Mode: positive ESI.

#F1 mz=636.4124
TALL [25-100%]	149.0967 [C10H13O+]; 253.1940 [C19H25+]; 255.2109 [C19H27+]; 435.2739 [C25H39O6+]; 574.3735 [C33H52NO7+]; 576.3891 [C33H54NO7+]; 577.3948; 636.4083 [C35H58NO9+ (precursor)]
MEDIUM [5-25%]	575.3771; 634.3917
Assignment: Likely formula C35H57NO9 ([M+H]+, ion C35H58NO9+). Class: Steroids and steroid derivatives. (p = 0.89). RT 181 s.
Chance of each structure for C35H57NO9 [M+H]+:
0.09 CC(=O)OC1CC(C)CNC12OC1CC3C4CCC5CC(OC6OC(CO)C(O)C(O)C6O)CCC5(C)C4CCC3(C)C1C2C (in silico)
0.06 CC(=O)OC1CC2C3CC=C4CC(OC5OC(CO)C(O)C(O)C5O)CCC4(C)C3CCC2(C)C1C(C)(O)C1CCC(C)CN1 (in silico)
0.85 not listed

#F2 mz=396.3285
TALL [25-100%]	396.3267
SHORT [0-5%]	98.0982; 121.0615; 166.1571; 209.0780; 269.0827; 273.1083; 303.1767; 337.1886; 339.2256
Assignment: Composition C27H42NO+; not identified further. A better scan would help confirm this. RT 270 s.

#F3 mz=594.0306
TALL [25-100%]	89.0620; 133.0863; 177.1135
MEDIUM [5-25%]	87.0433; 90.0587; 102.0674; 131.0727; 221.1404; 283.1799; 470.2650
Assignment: Fragments with one fitting formula: 133.0863 C6H13O3+, 87.0433 C4H7O2+. Commonly read as 133.0863 (polyethylene glycol unit), though other structures fit. RT 230 s.

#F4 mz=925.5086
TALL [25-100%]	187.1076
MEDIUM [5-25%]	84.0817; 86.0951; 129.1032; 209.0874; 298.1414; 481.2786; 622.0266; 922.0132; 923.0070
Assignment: Fragments with one fitting formula: 129.1032 C6H13N2O+, 84.0817 C5H10N+. RT 325 s.

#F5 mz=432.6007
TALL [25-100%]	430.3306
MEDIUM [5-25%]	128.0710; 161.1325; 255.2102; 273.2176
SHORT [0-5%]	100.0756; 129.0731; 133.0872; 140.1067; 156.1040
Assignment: Fragments with one fitting formula: 161.1325 C12H17+, 128.0710 C6H10NO2+. RT 204 s.

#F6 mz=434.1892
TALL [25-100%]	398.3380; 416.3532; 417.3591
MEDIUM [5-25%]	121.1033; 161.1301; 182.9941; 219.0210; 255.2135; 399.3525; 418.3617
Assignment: No annotation. RT 193 s.

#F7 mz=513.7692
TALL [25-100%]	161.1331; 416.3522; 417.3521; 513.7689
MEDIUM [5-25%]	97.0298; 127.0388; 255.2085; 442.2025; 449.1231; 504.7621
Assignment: Fragments with one fitting formula: 161.1331 C12H17+. RT 197 s.

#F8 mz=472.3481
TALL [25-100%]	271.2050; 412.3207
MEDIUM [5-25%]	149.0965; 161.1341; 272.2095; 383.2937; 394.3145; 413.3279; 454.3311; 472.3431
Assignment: Fragments with one fitting formula: 149.0965 C10H13O+. RT 308 s.

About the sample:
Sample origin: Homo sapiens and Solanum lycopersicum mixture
Instrument: maXis
Sample: serum percent: 20; material: mixture of human serum (NIST SRM 1950), human fecal extracts and tomato seedling extract; extract: 70/30 methanol/water, SPE Oasis HLB
Study: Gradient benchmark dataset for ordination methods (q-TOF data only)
